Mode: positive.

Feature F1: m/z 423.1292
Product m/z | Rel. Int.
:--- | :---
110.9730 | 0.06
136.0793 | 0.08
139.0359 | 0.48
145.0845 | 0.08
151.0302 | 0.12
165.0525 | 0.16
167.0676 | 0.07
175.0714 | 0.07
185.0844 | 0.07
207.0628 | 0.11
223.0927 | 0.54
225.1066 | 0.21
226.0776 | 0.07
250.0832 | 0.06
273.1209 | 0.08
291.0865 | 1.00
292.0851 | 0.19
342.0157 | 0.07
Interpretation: Tentatively Oc1ccc(C2Oc3cc(OC4OCC(O)C(O)C4O)cc(O)c3CC2O)cc1O or a related isomer (C20H22O10, [M+H]+). Some main peaks are unassigned, so the spectrum may be mixed. It comes off at 1.5 min.

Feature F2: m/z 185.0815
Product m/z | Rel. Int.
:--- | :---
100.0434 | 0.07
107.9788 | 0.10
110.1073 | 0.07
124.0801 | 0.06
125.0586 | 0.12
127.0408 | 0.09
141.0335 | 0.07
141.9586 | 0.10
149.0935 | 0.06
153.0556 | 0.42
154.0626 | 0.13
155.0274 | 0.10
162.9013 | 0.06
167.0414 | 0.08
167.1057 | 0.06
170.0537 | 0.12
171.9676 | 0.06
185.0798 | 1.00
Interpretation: The ion is C9H13O4+. A better scan would help confirm this. It comes off at 1.6 min.

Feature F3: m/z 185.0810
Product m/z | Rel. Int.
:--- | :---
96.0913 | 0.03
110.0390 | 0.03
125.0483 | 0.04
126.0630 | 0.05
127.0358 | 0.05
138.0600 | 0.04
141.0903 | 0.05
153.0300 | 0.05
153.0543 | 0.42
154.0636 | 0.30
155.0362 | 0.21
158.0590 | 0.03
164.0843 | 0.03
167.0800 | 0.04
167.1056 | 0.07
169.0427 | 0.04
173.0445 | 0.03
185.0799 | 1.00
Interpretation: Likely formula C9H12O4 ([M+H]+, ion C9H13O4+). It comes off at 1.6 min.

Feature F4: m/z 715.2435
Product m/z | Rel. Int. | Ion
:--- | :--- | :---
153.0449 | 0.04 | 
185.0815 | 0.06 | C9H13O4+
366.1041 | 0.04 | 
367.0858 | 0.08 | C13H19O12+
367.1645 | 0.05 | 
368.0268 | 0.05 | 
369.1164 | 1.00 | C17H21O9+
370.1216 | 0.17 | 
371.1233 | 0.11 | 
373.1168 | 0.04 | 
438.1487 | 0.05 | 
453.1397 | 0.05 | C21H25O11+
526.0576 | 0.04 | 
530.6641 | 0.06 | 
536.6429 | 0.04 | 
545.1618 | 0.04 | 
553.6501 | 0.04 | 
622.0138 | 0.05 | 
Interpretation: Best ion formula, uncertain: C32H43O18+. A better scan would help confirm this. It comes off at 1.6 min.

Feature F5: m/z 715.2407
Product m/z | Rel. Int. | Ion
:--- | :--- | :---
137.0592 | 0.10 | C8H9O2+
167.0782 | 0.04 | 
185.0794 | 0.06 | 
193.9747 | 0.04 | 
219.0062 | 0.03 | 
238.0938 | 0.04 | 
274.0426 | 0.04 | 
278.0086 | 0.03 | 
344.0295 | 0.03 | 
352.1854 | 0.03 | 
369.1165 | 1.00 | C17H21O9+
370.1179 | 0.20 | 
394.0878 | 0.03 | 
415.1152 | 0.03 | 
427.0542 | 0.04 | 
575.5251 | 0.05 | 
713.2165 | 0.03 | 
Interpretation: Best ion formula, uncertain: C32H43O18+. A better scan would help confirm this. It comes off at 1.6 min.

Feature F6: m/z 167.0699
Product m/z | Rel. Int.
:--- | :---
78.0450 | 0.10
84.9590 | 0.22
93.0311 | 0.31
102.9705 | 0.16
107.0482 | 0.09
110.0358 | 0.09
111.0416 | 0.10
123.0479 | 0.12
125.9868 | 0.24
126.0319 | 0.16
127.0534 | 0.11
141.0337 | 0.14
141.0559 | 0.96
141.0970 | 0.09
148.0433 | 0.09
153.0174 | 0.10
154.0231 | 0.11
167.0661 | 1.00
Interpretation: Not annotated. It comes off at 1.7 min.

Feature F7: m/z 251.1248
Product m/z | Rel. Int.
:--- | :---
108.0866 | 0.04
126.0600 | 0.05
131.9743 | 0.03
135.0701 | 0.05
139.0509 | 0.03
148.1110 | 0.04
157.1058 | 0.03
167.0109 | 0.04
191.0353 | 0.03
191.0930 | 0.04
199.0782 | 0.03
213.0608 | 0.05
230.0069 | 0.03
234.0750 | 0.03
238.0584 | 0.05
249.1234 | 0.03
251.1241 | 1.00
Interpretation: Best ion formula, uncertain: C12H20NaO4+. A better scan would help confirm this. It comes off at 1.7 min.

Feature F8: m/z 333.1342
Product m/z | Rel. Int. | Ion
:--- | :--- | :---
103.0410 | 0.05 | 
137.0611 | 0.63 | 
138.0701 | 0.06 | 
153.0531 | 0.04 | 
155.0720 | 0.07 | 
167.0693 | 1.00 | C9H11O3+
167.1345 | 0.04 | 
168.0776 | 0.04 | 
170.0716 | 0.05 | 
187.1180 | 0.05 | 
211.0727 | 0.04 | 
239.0698 | 0.04 | C15H11O3+
283.0901 | 0.09 | 
289.1058 | 0.08 | C16H17O5+
302.1211 | 0.04 | 
303.1201 | 0.10 | 
316.1364 | 0.04 | 
331.1371 | 0.09 | 
Interpretation: Best ion formula, uncertain: C18H21O6+. It comes off at 1.7 min.

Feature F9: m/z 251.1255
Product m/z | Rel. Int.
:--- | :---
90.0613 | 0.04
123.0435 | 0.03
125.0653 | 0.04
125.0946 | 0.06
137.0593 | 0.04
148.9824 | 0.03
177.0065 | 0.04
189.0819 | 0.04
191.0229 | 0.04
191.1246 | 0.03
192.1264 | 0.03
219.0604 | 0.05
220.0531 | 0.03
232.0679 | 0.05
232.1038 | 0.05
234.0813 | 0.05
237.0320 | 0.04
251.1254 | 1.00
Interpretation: Best ion formula, uncertain: C12H20NaO4+. A better scan would help confirm this. It comes off at 1.7 min.

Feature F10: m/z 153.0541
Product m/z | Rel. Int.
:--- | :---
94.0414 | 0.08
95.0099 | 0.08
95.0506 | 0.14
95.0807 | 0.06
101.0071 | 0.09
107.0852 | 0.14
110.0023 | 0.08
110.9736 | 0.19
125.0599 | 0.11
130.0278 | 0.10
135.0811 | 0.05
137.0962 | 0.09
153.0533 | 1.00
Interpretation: Best ion formula, uncertain: C8H9O3+. A better scan would help confirm this. It comes off at 1.8 min.

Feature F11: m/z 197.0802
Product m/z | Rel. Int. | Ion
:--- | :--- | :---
79.0580 | 0.07 | 
109.0648 | 0.09 | C7H9O+
123.0462 | 0.05 | 
123.1171 | 0.05 | 
125.0589 | 0.42 | C7H9O2+
136.0117 | 0.05 | 
137.0458 | 0.05 | 
142.9458 | 0.04 | 
150.9139 | 0.05 | 
150.9657 | 0.09 | 
151.0389 | 0.67 | C8H7O3+
151.1680 | 0.04 | 
152.0455 | 0.05 | 
155.9728 | 0.04 | 
179.0685 | 0.56 | 
181.0829 | 0.08 | 
183.0474 | 0.05 | 
197.0793 | 1.00 | precursor
Interpretation: Likely formula C10H12O4 ([M+H]+, ion C10H13O4+). Likely class: Organooxygen compounds. A better scan would help confirm this. It comes off at 1.8 min.
Chance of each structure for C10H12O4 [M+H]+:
beta-Hydroxypropiovanillone, COc1cc(C(=O)CCO)ccc1O (0.11)
something else (0.89)

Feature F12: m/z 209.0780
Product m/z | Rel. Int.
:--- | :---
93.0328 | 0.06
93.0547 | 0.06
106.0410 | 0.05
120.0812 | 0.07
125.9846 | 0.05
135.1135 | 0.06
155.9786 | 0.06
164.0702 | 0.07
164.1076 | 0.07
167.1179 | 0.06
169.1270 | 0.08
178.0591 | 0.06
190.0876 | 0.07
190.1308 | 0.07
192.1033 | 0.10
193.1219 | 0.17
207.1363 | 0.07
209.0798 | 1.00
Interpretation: Small ions: 93.0547 C3H9O3+. It comes off at 1.8 min.

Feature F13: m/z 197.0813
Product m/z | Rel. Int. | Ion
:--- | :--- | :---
93.0310 | 0.03 | 
108.0546 | 0.02 | 
125.0612 | 0.37 | 
137.1070 | 0.03 | 
151.0385 | 0.66 | C8H7O3+
151.0715 | 0.02 | 
151.1038 | 0.07 | 
152.0473 | 0.07 | C8H8O3+•
153.1000 | 0.03 | 
168.0919 | 0.04 | 
179.0318 | 0.05 | 
179.0693 | 0.37 | C10H11O3+
179.1095 | 0.07 | 
180.0751 | 0.03 | 
181.0869 | 0.07 | 
182.0557 | 0.05 | 
183.0601 | 0.03 | 
197.0806 | 1.00 | precursor
Interpretation: Likely formula C10H12O4 ([M+H]+, ion C10H13O4+). A better scan would help confirm this. It comes off at 1.8 min.
Chance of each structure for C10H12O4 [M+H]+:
beta-Hydroxypropiovanillone, COc1cc(C(=O)CCO)ccc1O (0.28)
Ethyl vanillate, CCOC(=O)c1ccc(O)c(OC)c1 (0.04)
2,4'-dihydroxy-3'-methoxypropiophenone, COc1cc(C(=O)C(C)O)ccc1O (0.03)
something else (0.65)

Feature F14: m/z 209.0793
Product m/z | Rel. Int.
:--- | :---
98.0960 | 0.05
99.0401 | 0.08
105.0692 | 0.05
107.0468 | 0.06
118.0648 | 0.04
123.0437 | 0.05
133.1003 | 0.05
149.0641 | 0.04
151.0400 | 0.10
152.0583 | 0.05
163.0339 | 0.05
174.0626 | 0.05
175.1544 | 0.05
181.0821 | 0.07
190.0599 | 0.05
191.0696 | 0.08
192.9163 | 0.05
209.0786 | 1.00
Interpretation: Best ion formula, uncertain: C9H14NaO4+. A better scan would help confirm this. It comes off at 1.8 min.

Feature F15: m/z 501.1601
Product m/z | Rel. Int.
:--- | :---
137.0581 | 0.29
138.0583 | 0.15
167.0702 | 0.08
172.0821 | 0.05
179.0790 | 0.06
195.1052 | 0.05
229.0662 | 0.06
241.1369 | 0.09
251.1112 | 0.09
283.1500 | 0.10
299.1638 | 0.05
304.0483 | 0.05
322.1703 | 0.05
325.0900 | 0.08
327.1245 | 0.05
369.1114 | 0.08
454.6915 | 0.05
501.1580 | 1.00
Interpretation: Best ion formula, uncertain: C20H30NaO13+. A better scan would help confirm this. It comes off at 1.8 min.

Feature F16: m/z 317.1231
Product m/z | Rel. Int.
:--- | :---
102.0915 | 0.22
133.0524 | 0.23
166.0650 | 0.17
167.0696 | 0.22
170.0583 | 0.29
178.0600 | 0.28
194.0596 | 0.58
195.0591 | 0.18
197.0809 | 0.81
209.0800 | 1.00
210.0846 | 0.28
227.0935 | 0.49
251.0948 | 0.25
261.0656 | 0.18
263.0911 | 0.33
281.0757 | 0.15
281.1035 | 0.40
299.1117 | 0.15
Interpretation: Best ion formula, uncertain: C14H21O8+. A better scan would help confirm this. It comes off at 1.9 min.

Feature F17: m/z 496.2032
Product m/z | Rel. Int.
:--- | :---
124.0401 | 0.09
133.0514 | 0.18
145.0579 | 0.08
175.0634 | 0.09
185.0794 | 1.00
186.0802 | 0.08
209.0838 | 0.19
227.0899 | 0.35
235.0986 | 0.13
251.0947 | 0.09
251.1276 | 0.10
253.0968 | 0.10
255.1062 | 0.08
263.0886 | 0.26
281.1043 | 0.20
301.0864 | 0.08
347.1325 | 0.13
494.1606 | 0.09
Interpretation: The ion is C20H34NO13+. It comes off at 1.9 min.

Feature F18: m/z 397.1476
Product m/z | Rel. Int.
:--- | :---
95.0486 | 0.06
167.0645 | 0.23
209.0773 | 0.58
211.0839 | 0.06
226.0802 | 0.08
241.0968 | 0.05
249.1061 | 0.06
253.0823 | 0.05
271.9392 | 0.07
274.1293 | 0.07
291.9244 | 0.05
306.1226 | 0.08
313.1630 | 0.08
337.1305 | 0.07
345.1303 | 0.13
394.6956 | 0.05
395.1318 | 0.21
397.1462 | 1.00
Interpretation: Best ion formula, uncertain: C17H26NaO9+. A better scan would help confirm this. It comes off at 1.9 min.

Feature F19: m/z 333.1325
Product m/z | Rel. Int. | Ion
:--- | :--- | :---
119.0512 | 0.04 | 
123.0419 | 0.04 | 
137.0592 | 0.82 | C8H9O2+
138.0615 | 0.13 | 
153.0525 | 0.03 | 
167.0695 | 1.00 | C9H11O3+
168.0748 | 0.17 | 
174.0723 | 0.03 | 
181.0028 | 0.03 | 
182.0769 | 0.04 | 
183.0780 | 0.06 | 
191.0876 | 0.03 | 
211.0776 | 0.05 | 
268.0733 | 0.03 | 
271.0954 | 0.12 | C16H15O4+
303.1189 | 0.03 | 
319.1624 | 0.03 | 
331.1255 | 0.06 | 
Interpretation: The ion is C18H21O6+. A better scan would help confirm this. It comes off at 1.9 min.

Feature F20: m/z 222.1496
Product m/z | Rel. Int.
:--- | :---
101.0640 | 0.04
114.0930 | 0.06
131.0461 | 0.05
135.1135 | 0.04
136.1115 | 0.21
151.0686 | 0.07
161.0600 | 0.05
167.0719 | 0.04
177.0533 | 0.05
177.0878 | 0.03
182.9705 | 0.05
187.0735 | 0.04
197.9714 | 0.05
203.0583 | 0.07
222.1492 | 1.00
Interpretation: The ion is C13H20NO2+. A better scan would help confirm this. It comes off at 1.9 min.

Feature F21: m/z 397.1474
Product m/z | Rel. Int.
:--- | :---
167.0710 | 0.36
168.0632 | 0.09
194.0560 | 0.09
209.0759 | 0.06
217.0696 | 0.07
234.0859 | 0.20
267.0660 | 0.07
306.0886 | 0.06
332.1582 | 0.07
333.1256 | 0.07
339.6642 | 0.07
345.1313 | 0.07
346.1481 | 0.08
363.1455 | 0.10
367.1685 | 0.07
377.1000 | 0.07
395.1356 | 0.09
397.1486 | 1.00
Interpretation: Best ion formula, uncertain: C17H26NaO9+. A better scan would help confirm this. It comes off at 1.9 min.

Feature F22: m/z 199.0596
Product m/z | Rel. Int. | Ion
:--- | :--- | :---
95.0456 | 0.31 | 
101.0224 | 0.10 | C4H5O3+
109.0993 | 0.11 | 
119.0849 | 0.07 | 
121.0245 | 0.12 | 
123.0439 | 0.30 | C7H7O2+
124.0465 | 0.10 | 
140.0459 | 0.95 | C7H8O3+•
154.1266 | 0.08 | 
155.0691 | 1.00 | C8H11O3+
155.1060 | 0.08 | 
158.9575 | 0.08 | 
165.0873 | 0.07 | 
167.0355 | 0.15 | 
173.0846 | 0.08 | 
181.0504 | 0.12 | 
181.0871 | 0.12 | 
199.0587 | 0.25 | precursor
Interpretation: Tentatively Syringic acid, COc1cc(C(=O)O)cc(OC)c1O (C9H10O5, [M+H]+). It comes off at 2.0 min.
Chance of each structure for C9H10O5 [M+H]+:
Syringic acid, COc1cc(C(=O)O)cc(OC)c1O (0.55)
3-Hydroxy-4,5-dimethoxybenzoic acid, COc1cc(C(=O)O)cc(O)c1OC (0.23)
something else (0.22)

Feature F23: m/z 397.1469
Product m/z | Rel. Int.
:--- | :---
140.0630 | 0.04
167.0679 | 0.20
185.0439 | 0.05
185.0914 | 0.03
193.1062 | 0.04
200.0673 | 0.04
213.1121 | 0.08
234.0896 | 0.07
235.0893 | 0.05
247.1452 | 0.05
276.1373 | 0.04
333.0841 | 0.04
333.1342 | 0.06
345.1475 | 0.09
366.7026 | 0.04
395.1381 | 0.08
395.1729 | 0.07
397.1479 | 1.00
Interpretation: Best ion formula, uncertain: C17H26NaO9+. A better scan would help confirm this. It comes off at 2.0 min.

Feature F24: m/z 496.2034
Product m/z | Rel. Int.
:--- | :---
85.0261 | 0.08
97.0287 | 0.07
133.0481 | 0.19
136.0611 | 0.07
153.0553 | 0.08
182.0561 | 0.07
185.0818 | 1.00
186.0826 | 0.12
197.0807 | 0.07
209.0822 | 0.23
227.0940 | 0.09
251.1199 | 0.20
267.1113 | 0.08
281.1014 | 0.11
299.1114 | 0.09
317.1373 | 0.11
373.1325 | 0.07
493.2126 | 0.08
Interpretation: The ion is C20H34NO13+. It comes off at 2.0 min.

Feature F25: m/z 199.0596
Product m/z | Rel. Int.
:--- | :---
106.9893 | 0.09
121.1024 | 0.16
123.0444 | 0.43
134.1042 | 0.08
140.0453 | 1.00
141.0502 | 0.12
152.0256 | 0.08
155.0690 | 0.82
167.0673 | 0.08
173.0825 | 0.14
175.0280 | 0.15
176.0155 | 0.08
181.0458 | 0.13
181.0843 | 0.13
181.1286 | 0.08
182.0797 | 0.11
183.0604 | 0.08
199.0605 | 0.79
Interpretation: The ion is C9H11O5+. It comes off at 2.0 min.
